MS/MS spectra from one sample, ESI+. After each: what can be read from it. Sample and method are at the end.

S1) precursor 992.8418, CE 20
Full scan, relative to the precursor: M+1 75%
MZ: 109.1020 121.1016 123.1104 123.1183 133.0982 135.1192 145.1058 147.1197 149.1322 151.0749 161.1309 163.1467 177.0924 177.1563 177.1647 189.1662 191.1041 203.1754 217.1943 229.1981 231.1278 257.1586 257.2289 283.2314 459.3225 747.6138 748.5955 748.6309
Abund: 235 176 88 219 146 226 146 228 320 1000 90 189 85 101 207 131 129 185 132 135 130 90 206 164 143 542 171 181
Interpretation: Low-mass fragments fit 149.1322 C11H17+, 109.1020 C8H13+. Elutes at 555 s.

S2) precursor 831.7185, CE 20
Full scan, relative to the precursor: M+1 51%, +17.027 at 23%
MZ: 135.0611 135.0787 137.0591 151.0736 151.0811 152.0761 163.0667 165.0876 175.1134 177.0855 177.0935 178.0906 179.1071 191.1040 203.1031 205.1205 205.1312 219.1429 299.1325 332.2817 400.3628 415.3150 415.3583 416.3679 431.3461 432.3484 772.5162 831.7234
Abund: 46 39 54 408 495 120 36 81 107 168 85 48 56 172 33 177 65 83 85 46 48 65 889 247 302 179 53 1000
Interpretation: Tentative composition C56H95O4+. A better scan would help confirm this. Elutes at 556 s.

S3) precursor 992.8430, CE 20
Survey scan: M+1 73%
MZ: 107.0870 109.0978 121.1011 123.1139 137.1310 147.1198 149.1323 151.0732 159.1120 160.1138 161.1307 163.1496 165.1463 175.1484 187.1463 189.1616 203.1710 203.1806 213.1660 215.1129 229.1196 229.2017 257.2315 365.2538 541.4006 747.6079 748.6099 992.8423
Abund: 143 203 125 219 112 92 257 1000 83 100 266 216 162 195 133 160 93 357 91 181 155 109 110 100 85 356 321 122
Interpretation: Low-mass fragments fit 149.1323 C11H17+. Elutes at 556 s.

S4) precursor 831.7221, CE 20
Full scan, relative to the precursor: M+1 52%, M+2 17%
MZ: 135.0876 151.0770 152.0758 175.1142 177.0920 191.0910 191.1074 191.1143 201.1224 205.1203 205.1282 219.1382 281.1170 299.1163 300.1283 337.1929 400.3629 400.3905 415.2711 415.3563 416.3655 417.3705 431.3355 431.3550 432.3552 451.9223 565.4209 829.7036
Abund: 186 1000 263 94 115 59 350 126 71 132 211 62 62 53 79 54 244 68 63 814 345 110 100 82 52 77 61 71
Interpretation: Tentative composition C56H95O4+. A better scan would help confirm this. Elutes at 556 s.

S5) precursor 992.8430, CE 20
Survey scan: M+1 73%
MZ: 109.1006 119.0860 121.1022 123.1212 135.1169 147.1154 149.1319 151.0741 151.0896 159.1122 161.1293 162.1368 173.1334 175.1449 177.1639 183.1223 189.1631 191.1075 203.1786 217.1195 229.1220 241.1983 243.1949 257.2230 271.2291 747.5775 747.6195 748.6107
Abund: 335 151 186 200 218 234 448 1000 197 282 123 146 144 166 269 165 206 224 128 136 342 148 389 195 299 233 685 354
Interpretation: Low-mass fragments fit 173.1334 C13H17+, 149.1319 C11H17+, 135.1169 C10H15+, 119.0860 C9H11+, 109.1006 C8H13+. Elutes at 556 s.

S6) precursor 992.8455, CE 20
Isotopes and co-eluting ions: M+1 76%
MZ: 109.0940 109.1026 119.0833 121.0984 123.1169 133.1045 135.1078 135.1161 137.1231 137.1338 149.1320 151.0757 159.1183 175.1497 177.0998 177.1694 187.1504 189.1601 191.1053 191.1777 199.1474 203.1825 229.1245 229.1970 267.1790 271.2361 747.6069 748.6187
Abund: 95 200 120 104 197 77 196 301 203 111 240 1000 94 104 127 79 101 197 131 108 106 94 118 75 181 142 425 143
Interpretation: Low-mass fragments fit 149.1320 C11H17+, 123.1169 C9H15+. Elutes at 557 s.

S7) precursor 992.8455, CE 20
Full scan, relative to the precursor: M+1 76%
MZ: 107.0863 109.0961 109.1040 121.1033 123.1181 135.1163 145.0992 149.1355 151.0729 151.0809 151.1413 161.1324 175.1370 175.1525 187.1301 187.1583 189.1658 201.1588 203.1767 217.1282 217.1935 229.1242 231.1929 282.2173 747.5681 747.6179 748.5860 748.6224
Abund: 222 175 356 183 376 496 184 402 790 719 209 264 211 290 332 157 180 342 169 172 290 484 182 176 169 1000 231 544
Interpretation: Low-mass fragments fit 161.1324 C12H17+, 135.1163 C10H15+, 107.0863 C8H11+. Elutes at 557 s.

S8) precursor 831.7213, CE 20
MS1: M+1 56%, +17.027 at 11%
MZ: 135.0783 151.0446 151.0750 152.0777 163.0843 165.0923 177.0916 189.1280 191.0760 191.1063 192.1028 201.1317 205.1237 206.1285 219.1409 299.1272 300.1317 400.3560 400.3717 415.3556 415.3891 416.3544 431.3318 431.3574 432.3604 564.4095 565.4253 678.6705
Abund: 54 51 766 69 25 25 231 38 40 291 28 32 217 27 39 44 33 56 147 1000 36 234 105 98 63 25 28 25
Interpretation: Tentative composition C56H95O4+. Elutes at 557 s.
Peak assignments: 151.0750 C9H11O2+; 177.0916 C11H13O2+; 191.1063 C12H15O2+; 205.1237 C13H17O2+; 299.1272 C18H19O4+; 400.3717 C28H48O+•; 415.3556 C28H47O2+; 431.3318 C31H43O+

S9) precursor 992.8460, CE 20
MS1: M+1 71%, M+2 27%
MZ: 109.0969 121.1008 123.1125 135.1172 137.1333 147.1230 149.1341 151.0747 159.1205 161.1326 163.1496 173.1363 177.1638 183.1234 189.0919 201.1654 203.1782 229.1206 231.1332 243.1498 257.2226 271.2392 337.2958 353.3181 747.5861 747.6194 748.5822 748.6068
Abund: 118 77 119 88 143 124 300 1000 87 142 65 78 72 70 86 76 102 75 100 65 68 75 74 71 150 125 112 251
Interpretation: Low-mass fragments fit 161.1326 C12H17+, 147.1230 C5H15N4O+, 137.1333 C10H17+, 135.1172 C10H15+. Elutes at 558 s.

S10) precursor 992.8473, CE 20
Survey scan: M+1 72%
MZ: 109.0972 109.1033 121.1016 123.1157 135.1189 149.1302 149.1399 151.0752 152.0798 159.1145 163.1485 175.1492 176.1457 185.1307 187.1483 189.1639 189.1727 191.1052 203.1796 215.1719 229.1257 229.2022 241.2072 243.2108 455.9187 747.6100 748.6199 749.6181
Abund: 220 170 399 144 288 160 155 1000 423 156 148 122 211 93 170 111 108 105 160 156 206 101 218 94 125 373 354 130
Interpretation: Low-mass fragments fit 163.1485 C12H19+, 149.1399 C5H17N4O+. Elutes at 559 s.

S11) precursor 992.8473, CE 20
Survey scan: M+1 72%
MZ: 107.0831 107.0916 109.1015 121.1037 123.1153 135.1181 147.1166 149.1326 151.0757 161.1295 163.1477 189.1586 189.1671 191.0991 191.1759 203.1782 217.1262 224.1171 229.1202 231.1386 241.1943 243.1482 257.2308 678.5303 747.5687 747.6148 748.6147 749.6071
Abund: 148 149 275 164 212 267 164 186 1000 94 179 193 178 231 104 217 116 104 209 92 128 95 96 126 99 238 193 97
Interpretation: Tentative composition C60H114NO9+. Elutes at 559 s.
Peak assignments: 109.1015 C8H13+; 147.1166 C11H15+; 149.1326 C11H17+; 151.0757 C9H11O2+; 163.1477 C12H19+; 203.1782 C15H23+; 231.1386 C15H19O2+; 241.1943 C18H25+; 678.5303 C40H72NO7+; 747.6148 C46H83O7+

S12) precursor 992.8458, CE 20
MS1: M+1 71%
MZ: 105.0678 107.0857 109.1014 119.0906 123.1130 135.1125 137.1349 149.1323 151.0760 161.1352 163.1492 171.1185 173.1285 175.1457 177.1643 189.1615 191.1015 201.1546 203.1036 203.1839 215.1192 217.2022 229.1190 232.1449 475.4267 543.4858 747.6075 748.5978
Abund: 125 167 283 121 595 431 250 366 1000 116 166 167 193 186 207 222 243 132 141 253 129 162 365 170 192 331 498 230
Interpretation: Tentative composition C60H114NO9+. Elutes at 559 s.

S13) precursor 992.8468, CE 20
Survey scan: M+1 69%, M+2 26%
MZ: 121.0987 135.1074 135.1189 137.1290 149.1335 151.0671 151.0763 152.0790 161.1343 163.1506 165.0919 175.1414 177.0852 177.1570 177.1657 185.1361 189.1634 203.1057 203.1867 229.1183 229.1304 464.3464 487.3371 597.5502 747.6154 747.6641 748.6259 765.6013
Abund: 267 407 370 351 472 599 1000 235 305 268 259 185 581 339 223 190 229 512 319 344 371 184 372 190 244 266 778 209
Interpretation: Low-mass fragments fit 165.0919 C10H13O2+, 151.0763 C9H11O2+, 149.1335 C11H17+. Elutes at 560 s.

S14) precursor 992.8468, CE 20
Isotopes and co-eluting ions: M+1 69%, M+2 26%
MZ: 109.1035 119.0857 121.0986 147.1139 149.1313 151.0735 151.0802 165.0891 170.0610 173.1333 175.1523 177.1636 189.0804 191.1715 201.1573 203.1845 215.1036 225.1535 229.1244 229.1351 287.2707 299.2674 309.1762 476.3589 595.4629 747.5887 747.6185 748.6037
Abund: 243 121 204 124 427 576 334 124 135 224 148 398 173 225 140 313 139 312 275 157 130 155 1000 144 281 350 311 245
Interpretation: Low-mass fragments fit 173.1333 C13H17+, 119.0857 C9H11+. Elutes at 561 s.

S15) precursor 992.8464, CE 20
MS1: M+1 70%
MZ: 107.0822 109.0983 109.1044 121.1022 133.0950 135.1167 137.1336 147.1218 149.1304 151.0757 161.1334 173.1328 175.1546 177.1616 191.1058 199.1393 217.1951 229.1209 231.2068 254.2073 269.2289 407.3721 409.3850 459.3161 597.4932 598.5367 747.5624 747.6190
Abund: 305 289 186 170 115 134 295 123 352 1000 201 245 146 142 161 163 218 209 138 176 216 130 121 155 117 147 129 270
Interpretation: Low-mass fragments fit 173.1328 C13H17+, 161.1334 C12H17+, 137.1336 C10H17+, 135.1167 C10H15+. Elutes at 561 s.

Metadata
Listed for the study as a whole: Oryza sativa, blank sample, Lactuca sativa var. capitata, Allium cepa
Acquired on: Waters Xevo G2 Q-Tof
Sample: tissue: leaf, stem; growth med: soil (promix and vermiculite); organism: Lactuca sativa var. capitata
Data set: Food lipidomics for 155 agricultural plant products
